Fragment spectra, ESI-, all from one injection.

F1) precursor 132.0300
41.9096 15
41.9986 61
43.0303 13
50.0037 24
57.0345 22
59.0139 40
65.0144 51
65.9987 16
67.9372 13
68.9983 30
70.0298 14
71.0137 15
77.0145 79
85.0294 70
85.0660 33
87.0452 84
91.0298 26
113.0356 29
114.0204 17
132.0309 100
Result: Ion formula C4H6NO4-; adduct and structure open. Elutes at 2.5 min. Collision energy 30.

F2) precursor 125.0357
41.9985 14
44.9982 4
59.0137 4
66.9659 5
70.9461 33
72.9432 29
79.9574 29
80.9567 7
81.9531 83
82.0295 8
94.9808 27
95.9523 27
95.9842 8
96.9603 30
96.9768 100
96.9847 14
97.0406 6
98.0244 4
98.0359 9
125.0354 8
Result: Ion formula probably C5H5N2O2-. The spectrum may be mixed. Elutes at 2.6 min. Collision energy 30.

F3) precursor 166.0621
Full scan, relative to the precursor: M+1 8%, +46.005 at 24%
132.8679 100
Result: Ion formula C7H8N3O2-; adduct and structure open. A better scan would help confirm this. Much of the strong signal is not assigned to this ion. Elutes at 2.5 min. Collision energy 30.

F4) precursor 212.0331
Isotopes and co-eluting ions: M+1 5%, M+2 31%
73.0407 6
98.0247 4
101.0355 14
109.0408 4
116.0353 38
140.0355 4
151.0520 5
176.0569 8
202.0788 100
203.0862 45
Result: Ion formula probably C6H11ClNO5-. Much of the strong signal is not assigned to this ion. Elutes at 2.7 min. Collision energy 30.

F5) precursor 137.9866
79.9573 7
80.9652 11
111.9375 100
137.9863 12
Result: Reads as inorganic or metal-containing ion. The spectrum may be mixed. Elutes at 2.5 min. Collision energy 30.

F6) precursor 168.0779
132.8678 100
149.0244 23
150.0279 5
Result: Ion C7H10N3O2-, likely [M-H]- of C7H11N3O2; structure open. Much of the strong signal is not assigned to this ion. The spectrum may be mixed. Elutes at 2.6 min. Collision energy 30.

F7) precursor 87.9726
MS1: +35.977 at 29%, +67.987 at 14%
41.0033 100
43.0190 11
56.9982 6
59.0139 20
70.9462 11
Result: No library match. No confident formula. Neutral losses: NH3 to 70.9462. Fragments with one fitting formula: 41.0033 C2HO-. Elutes at 2.6 min. Collision energy 30.

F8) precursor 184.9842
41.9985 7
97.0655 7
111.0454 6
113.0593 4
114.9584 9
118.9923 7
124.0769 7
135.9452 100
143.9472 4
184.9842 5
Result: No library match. No confident formula. Elutes at 2.7 min. Collision energy 30.

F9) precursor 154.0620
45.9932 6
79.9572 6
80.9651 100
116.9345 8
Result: Ion formula probably C6H8N3O2-. Much of the strong signal is not assigned to this ion. Elutes at 2.5 min. Collision energy 30.

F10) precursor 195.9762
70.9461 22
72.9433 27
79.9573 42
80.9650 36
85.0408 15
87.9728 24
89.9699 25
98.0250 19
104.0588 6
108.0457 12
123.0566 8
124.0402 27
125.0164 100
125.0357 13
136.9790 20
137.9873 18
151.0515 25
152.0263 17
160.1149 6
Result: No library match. No confident formula. Elutes at 2.5 min. Collision energy 30.

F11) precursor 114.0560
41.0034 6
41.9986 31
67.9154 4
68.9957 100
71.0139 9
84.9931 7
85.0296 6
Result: Ion formula C5H8NO2-; adduct and structure open. Much of the strong signal is not assigned to this ion. Elutes at 2.5 min. Collision energy 30.

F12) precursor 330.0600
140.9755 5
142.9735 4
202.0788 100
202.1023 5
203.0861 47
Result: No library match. Formula candidates: C17H13FNO3S- 0.27. Elutes at 2.5 min. Collision energy 30.

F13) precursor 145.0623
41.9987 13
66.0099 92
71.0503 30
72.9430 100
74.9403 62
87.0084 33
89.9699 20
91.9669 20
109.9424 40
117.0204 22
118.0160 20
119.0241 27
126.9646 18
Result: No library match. No confident formula. Fragments with one fitting formula: 87.0084 C3H3O3-, 71.0503 C4H7O-. Elutes at 2.7 min. Collision energy 30.

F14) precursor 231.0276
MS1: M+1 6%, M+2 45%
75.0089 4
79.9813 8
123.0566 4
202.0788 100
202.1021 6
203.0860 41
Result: Ion formula probably C7H8N3O4S-. The selected precursor is its M+1 isotope peak. Elutes at 2.5 min. Collision energy 30.

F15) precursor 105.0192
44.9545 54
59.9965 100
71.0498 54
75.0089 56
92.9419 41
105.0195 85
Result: Ion formula probably C3H5O4-. Elutes at 2.5 min. Collision energy 30.

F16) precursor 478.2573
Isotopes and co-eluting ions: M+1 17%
140.0116 6 C2H7NO4P-
196.0380 4 C5H11NO5P-
202.0788 25
203.0861 12
253.2172 100 C16H29O2-
254.2209 9
281.2488 15 C18H33O2-
282.2532 5
283.2644 6 C18H35O2-
Result: Ion C22H41NO8P-, likely [M-H]- of C22H42NO8P; structure open. Class: Glycerophospholipids. Elutes at 2.6 min. Collision energy 30.
Structure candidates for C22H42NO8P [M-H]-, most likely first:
- CCCCCCC=CCCCCCCCC(=O)OCC(COP(=O)(O)OCCN)OC=O (in silico), p=0.09
- CCCCCCC=CCCCCCCCC(=O)OC(COC=O)COP(=O)(O)OCCN (in silico), p=0.06
- none of these, p=0.85

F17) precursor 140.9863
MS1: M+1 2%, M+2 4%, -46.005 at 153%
70.9460 15
87.9726 4
94.9808 14 CH3O3S-
113.9350 19
115.9346 7
122.9758 100 C2H3O4S-
140.9863 76 precursor
Result: Ion formula probably C2H5O5S-. Class: Organic sulfonic acids and derivatives. Elutes at 2.7 min. Collision energy 30.

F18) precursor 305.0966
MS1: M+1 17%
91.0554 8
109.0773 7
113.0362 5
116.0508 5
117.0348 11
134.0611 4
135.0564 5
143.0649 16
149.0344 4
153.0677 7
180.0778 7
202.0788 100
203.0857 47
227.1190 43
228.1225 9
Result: Ion formula probably C15H17N2O3S-. This ion alone may not settle the call. Elutes at 2.7 min. Collision energy 30.

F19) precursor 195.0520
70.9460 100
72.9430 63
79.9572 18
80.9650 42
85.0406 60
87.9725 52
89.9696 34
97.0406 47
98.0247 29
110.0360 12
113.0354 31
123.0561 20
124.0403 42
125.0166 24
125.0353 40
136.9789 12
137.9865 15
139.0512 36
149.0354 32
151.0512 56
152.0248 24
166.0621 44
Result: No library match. No confident formula. Fragments with one fitting formula: 139.0512 C6H7N2O2-, 125.0353 C5H5N2O2-, 124.0403 C6H6NO2-, 123.0561 C6H7N2O-, 113.0354 C4H5N2O2-, 110.0360 C4H4N3O-, 98.0247 C4H4NO2-, 97.0406 C4H5N2O-, 85.0406 C3H5N2O-. Elutes at 2.6 min. Collision energy 30.

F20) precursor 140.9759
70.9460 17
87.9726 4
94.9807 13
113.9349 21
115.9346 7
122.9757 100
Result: Reads as inorganic or metal-containing ion. The spectrum may be mixed. Elutes at 2.7 min. Collision energy 30.

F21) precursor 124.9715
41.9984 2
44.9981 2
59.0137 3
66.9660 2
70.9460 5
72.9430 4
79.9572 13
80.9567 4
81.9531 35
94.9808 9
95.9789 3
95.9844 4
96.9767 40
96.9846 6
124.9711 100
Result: Reads as inorganic or metal-containing ion. Elutes at 2.7 min. Collision energy 30.

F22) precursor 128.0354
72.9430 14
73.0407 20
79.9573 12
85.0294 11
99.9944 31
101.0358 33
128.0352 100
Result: Ion formula probably C5H6NO3-. The spectrum may be mixed. Elutes at 2.6 min. Collision energy 30.

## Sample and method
Mass spectrometer: Thermo Orbitrap Exploris 120
Preparation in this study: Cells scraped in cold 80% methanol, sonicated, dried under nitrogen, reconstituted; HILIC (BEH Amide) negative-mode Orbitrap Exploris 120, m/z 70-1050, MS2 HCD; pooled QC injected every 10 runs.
Run type: pooled QC
Sample: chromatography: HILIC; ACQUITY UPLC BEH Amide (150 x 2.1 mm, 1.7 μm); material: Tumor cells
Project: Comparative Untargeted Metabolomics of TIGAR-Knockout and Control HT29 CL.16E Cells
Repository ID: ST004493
